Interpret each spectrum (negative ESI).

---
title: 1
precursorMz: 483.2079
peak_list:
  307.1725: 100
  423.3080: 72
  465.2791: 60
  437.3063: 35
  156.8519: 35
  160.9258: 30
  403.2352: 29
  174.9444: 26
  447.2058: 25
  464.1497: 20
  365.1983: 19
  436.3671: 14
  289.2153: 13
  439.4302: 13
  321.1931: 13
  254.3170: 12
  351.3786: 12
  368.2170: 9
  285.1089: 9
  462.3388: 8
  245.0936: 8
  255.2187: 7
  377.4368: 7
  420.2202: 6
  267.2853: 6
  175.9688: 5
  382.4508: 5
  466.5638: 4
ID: The ion is C20H35O13-. A better scan would help confirm this. Some main peaks are unassigned, so the spectrum may be mixed. Observed at 35.2 min. Collision energy 35.

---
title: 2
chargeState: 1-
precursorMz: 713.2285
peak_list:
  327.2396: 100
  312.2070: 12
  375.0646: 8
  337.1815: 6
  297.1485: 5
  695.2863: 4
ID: The ion is C32H41O18-. A better scan would help confirm this. Some main peaks are unassigned, so the spectrum may be mixed. Observed at 35.2 min. Collision energy 35.

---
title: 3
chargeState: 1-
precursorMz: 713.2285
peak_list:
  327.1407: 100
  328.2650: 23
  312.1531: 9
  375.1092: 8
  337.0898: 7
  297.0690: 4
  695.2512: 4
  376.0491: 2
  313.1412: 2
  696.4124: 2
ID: The ion is C32H41O18-. A better scan would help confirm this. Observed at 35.2 min. Collision energy 35.

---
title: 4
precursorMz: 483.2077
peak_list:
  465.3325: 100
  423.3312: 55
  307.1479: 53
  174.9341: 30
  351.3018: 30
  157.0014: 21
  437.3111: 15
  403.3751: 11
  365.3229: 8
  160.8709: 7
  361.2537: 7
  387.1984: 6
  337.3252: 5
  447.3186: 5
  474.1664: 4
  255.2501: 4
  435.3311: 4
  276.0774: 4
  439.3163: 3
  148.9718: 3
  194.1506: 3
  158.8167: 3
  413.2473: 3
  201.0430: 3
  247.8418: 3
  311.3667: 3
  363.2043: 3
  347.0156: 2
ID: The ion is C20H35O13-. A better scan would help confirm this. Some main peaks are unassigned, so the spectrum may be mixed. Observed at 35.2 min. Collision energy 35.

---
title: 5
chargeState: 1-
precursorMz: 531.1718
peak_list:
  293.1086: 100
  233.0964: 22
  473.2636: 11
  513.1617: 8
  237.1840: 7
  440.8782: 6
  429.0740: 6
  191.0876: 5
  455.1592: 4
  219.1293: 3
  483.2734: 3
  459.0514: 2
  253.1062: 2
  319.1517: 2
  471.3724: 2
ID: Tentative composition C23H31O14-. Observed at 35.2 min. Collision energy 35.

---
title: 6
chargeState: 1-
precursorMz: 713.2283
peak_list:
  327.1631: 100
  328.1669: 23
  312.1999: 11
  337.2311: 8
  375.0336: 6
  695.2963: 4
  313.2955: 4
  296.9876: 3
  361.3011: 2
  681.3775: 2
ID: The ion is C32H41O18-. A better scan would help confirm this. Observed at 35.3 min. Collision energy 35.

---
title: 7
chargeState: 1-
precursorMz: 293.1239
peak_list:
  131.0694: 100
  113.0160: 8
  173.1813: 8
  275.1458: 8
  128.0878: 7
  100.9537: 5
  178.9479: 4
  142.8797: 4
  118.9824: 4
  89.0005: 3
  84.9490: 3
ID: The ion is C12H21O8-. A better scan would help confirm this. Some main peaks are unassigned, so the spectrum may be mixed. Observed at 35.3 min. Collision energy 35.

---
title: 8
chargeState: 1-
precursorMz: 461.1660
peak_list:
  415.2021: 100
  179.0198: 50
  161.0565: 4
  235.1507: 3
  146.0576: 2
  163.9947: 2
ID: Tentative composition C20H29O12-. A better scan would help confirm this. Some main peaks are unassigned, so the spectrum may be mixed. Observed at 35.3 min. Collision energy 35.

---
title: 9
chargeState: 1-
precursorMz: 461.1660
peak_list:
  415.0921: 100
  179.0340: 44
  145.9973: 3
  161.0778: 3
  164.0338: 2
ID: Tentative composition C20H29O12-. A better scan would help confirm this. Some main peaks are unassigned, so the spectrum may be mixed. Observed at 35.4 min. Collision energy 35.

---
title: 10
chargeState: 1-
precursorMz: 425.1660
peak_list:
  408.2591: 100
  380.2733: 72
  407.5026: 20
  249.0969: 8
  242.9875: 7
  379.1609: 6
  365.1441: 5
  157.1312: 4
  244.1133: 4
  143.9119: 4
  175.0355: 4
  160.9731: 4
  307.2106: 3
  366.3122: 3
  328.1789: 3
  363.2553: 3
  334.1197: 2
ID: Tentative composition C17H29O12-. A better scan would help confirm this. Some main peaks are unassigned, so the spectrum may be mixed. Observed at 35.4 min. Collision energy 35.

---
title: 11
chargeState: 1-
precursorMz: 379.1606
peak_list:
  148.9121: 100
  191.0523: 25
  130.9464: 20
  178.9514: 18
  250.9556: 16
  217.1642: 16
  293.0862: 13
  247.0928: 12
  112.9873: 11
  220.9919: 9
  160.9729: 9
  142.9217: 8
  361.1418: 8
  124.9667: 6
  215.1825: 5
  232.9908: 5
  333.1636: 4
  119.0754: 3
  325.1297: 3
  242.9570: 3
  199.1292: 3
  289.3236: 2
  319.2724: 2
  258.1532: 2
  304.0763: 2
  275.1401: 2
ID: Tentative composition C16H27O10-. Some main peaks are unassigned, so the spectrum may be mixed. Observed at 35.4 min. Collision energy 35.

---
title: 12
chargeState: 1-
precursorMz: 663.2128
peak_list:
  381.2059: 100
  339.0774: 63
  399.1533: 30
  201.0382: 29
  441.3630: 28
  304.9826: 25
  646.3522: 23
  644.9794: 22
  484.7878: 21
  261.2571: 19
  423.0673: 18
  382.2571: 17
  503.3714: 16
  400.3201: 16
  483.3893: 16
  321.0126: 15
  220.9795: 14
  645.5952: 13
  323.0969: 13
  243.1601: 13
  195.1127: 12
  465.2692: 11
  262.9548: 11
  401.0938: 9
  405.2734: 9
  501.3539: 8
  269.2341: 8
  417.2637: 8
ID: The ion is C28H39O18-. A better scan would help confirm this. Observed at 35.4 min. Collision energy 35.

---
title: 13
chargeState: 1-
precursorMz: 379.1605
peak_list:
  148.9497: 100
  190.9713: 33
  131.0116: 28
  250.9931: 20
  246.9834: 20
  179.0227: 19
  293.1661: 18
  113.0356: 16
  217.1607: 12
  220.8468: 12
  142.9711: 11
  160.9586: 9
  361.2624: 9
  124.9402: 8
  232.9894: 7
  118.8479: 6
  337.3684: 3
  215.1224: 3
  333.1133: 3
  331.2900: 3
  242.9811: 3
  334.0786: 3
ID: Tentative composition C16H27O10-. Another ion of the same compound would help confirm this. Some main peaks are unassigned, so the spectrum may be mixed. Observed at 35.4 min. Collision energy 35.

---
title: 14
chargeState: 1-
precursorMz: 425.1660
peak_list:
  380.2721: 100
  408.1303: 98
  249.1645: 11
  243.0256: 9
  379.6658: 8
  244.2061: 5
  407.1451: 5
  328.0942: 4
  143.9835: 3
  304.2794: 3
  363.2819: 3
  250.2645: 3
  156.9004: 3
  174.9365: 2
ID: Tentative composition C17H29O12-. A better scan would help confirm this. Some main peaks are unassigned, so the spectrum may be mixed. Observed at 35.5 min. Collision energy 35.

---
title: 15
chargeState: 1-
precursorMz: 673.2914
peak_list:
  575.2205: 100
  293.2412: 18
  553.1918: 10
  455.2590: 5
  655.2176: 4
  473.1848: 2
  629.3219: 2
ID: Candidate ion formulas, none certain: C39H43F2N2O4S- (score 0.41, explains 86%). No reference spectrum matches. Observed at 35.5 min. Collision energy 35.

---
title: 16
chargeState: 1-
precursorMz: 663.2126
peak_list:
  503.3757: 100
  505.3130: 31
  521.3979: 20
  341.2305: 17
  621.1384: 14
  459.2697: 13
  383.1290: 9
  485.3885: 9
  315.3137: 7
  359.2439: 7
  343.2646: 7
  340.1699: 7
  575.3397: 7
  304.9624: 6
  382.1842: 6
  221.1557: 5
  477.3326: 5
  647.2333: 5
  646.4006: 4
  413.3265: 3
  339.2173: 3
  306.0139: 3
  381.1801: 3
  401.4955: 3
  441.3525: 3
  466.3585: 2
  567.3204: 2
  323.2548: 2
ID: The ion is C28H39O18-. A better scan would help confirm this. Some main peaks are unassigned, so the spectrum may be mixed. Observed at 35.5 min. Collision energy 35.

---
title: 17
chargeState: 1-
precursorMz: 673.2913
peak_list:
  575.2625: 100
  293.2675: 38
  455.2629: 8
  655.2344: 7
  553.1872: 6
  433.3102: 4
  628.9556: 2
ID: Candidate ion formulas, none certain: C39H43F2N2O4S- (score 0.50, explains 79%). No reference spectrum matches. Observed at 35.5 min. Collision energy 35.

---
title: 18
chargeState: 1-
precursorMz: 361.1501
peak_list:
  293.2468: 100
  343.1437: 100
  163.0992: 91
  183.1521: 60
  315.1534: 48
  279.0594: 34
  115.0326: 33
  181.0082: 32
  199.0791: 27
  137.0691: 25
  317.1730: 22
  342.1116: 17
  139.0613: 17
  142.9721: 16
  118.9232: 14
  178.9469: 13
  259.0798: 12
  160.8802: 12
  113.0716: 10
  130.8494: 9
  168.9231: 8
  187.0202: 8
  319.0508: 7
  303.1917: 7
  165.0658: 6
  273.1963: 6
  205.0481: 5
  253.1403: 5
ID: Tentative composition C16H25O9-. Another ion of the same compound would help confirm this. Some main peaks are unassigned, so the spectrum may be mixed. Observed at 35.5 min. Collision energy 35.

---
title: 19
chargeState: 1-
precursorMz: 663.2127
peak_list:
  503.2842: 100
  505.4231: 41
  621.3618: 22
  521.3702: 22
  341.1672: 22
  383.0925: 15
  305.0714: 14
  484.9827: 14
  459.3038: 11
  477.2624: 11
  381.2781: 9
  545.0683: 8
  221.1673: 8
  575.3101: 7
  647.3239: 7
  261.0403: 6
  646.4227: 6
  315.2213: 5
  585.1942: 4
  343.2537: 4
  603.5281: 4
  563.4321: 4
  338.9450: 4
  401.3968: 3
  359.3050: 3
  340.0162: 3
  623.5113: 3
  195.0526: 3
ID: The ion is C28H39O18-. A better scan would help confirm this. Some main peaks are unassigned, so the spectrum may be mixed. Observed at 35.5 min. Collision energy 35.

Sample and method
Listed for the study as a whole: Petroselinum crispum, blank sample
Instrument: LTQ-FT (Thermo Fisher Scientific)
Run details: organism: Petroselinum crispum; tissue: root; treatment: cultivation shelf grown, 34S labeled; cultivar: Paramount
Project: LC-MS analysis of parsley
